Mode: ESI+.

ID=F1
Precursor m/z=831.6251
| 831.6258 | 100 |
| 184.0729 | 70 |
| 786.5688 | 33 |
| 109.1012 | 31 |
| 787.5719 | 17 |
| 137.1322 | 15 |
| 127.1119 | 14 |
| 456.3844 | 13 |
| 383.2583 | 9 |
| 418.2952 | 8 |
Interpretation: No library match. No formula scored well. Losses from the precursor: C2H7N to 786.5688. Fragments with one fitting formula: 109.1012 C8H13+. Retention 1078 s.

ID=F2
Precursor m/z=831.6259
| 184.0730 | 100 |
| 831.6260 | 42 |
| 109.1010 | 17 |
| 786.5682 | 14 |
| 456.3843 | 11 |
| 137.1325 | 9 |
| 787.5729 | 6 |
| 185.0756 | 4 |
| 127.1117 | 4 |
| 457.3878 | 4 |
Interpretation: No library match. No formula scored well. Losses from the precursor: C2H7N to 786.5682. Fragments with one fitting formula: 109.1010 C8H13+. Retention 1077 s.

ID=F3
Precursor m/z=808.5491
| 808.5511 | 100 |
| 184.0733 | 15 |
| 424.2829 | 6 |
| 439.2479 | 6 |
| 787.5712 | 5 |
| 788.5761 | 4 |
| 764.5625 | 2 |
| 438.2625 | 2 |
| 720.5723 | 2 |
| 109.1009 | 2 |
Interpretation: Tentative composition C45H79NO9P+. Retention 1081 s.
Peak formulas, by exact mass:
  109.1009 = C8H13+
  184.0733 = C5H15NO4P+
  808.5511 = C45H79NO9P+ (precursor)

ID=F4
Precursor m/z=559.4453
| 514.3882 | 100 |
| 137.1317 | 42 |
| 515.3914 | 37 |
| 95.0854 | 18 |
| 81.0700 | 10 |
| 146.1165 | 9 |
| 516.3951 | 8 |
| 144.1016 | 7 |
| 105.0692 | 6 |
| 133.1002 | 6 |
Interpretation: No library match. No formula scored well. Losses from the precursor: C2H7N to 514.3882. Fragments with one fitting formula: 95.0854 C7H11+, 81.0700 C6H9+. Retention 1066 s.

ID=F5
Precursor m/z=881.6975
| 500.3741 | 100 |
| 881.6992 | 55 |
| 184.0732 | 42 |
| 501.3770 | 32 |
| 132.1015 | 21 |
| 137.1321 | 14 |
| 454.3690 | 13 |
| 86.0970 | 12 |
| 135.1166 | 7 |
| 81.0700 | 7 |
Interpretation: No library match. No formula scored well. Fragments with one fitting formula: 86.0970 C5H12N+, 81.0700 C6H9+. Retention 1092 s.

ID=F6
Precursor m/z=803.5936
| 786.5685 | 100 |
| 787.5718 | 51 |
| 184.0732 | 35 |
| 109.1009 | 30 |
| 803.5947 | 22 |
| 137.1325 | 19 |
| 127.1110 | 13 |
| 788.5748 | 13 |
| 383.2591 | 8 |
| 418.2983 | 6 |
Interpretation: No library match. No formula scored well. Losses from the precursor: NH3 to 786.5685. Fragments with one fitting formula: 109.1009 C8H13+. Retention 1081 s.

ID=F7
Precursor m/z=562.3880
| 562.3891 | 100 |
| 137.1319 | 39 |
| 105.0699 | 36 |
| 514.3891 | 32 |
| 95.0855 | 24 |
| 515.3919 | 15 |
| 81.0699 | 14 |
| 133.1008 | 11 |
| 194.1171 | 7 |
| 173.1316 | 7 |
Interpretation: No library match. Ranked ion formulas (unconfirmed): C36H52NO4+ 0.41; C29H57NO7P+ 0.35. Fragments with one fitting formula: 133.1008 C10H13+, 105.0699 C8H9+, 95.0855 C7H11+, 81.0699 C6H9+. Retention 1061 s.

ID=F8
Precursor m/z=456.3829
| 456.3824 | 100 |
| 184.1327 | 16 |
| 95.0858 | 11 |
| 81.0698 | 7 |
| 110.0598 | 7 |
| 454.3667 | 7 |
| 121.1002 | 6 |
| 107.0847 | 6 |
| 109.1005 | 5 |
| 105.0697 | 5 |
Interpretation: Ion C30H50NO2+, likely [M+H]+ of C30H49NO2; structure open. (p = 0.84). Retention 1068 s.
Peak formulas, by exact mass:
  81.0698 = C6H9+
  95.0858 = C7H11+
  105.0697 = C8H9+
  107.0847 = C8H11+
  109.1005 = C8H13+
  110.0598 = C6H8NO+
  184.1327 = C10H18NO2+
  456.3824 = C30H50NO2+ (precursor)

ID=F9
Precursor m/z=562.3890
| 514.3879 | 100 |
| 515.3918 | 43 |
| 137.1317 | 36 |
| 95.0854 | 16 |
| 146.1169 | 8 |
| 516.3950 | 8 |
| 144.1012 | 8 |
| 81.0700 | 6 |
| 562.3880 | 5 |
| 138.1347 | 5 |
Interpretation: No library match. Ranked ion formulas (unconfirmed): C36H52NO4+ 0.33; C29H57NO7P+ 0.11. Losses from the precursor: CH4S to 514.3879. Fragments with one fitting formula: 95.0854 C7H11+, 81.0700 C6H9+. Retention 1063 s.

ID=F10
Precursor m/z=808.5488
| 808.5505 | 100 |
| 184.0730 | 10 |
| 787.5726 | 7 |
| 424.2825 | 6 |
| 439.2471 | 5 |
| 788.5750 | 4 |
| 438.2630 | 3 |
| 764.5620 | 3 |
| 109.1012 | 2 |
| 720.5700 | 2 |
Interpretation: Tentative composition C45H79NO9P+. Retention 1080 s.
Peak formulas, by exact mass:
  109.1012 = C8H13+
  184.0730 = C5H15NO4P+
  720.5700 = C43H79NO5P+ (C2O4 lost)
  764.5620 = C44H79NO7P+ (CO2 lost)
  808.5505 = C45H79NO9P+ (precursor)

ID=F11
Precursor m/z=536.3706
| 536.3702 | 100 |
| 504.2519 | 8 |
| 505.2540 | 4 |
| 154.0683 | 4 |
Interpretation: Tentative composition C32H51NNaO4+. Another ion of the same compound would help confirm this. Retention 1064 s.

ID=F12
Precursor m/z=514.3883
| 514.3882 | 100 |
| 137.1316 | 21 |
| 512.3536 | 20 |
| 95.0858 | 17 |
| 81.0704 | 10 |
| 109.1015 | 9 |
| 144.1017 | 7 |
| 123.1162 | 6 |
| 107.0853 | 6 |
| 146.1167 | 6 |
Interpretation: Tentative composition C32H52NO4+. (p = 0.84). Retention 1061 s.
Peak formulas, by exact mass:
  81.0704 = C6H9+
  95.0858 = C7H11+
  107.0853 = C8H11+
  109.1015 = C8H13+
  144.1017 = C7H14NO2+
  146.1167 = C7H16NO2+
  514.3882 = C32H52NO4+ (precursor)

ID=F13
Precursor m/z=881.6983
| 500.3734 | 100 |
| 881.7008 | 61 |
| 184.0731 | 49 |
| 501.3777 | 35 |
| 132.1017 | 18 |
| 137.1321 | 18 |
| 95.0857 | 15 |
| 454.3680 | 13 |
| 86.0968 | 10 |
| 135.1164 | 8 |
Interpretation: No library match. No formula scored well. Fragments with one fitting formula: 95.0857 C7H11+, 86.0968 C5H12N+. Retention 1090 s.

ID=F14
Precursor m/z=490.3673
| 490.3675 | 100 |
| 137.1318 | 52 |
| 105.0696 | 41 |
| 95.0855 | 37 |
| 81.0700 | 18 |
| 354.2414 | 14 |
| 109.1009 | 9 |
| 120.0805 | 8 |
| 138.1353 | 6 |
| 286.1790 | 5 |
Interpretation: Tentative composition C33H48NO2+. (p = 0.58). Retention 1062 s.
Possible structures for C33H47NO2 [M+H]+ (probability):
  CC(=CCCC1=CC(=O)OC1NCCc1ccccc1)CCC=C(C)CCC1=C(C)CCCC1(C)C (0.10)
  none of these (0.90)
Peak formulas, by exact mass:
  81.0700 = C6H9+
  95.0855 = C7H11+
  105.0696 = C8H9+
  109.1009 = C8H13+
  120.0805 = C8H10N+
  286.1790 = C18H24NO2+
  354.2414 = C23H32NO2+
  490.3675 = C33H48NO2+ (precursor)

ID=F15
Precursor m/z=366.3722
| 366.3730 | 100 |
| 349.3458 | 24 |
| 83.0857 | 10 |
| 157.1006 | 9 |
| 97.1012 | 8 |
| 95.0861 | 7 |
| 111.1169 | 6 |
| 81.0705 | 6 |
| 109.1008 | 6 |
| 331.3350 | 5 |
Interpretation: Ion C24H48NO+, likely [M+H]+ of C24H47NO; structure open. (p = 0.88). Retention 1078 s.
Peak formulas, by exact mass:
  81.0705 = C6H9+
  83.0857 = C6H11+
  95.0861 = C7H11+
  97.1012 = C7H13+
  109.1008 = C8H13+
  111.1169 = C8H15+
  331.3350 = C24H43+ (H2O + NH3 lost)
  349.3458 = C24H45O+ (NH3 lost)
  366.3730 = C24H48NO+ (precursor)

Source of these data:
Sample origin: Tethya (sponge)
Extract: dichloromethane-methanol (1:1)
Method: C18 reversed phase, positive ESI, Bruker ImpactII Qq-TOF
Material: frozen sponge tissue
Setting: Solomon Islands
Study: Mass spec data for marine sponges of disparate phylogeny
Keywords: Marine sponge, Natural products
